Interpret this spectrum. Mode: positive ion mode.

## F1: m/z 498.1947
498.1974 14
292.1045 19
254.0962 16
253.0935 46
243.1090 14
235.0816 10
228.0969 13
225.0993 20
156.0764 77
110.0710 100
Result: Best ion formula, uncertain: C19H28N7O9+. (p = 0.53). Retention 43 s.
Peaks:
498.1974 C19H28N7O9+ (precursor)
292.1045 C12H14N5O4+
253.0935 C10H13N4O4+
243.1090 C9H15N4O4+
228.0969 C9H14N3O4+
225.0993 C11H15NO4+•
156.0764 C6H10N3O2+
110.0710 C5H8N3+
Possible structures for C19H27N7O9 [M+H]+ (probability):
CC(=O)NCC(=O)NC(CCC(N)=O)C(=O)NC(CC(=O)O)C(=O)NC(Cc1cnc[nH]1)C(=O)O (in silico): 0.10
not listed: 0.90

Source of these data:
Organism: Amycolatopsis japonicum
Mass spectrometer: Orbitrap ID-X
Preparation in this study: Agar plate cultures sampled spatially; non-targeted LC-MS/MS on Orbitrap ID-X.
Setting: agar plate
Data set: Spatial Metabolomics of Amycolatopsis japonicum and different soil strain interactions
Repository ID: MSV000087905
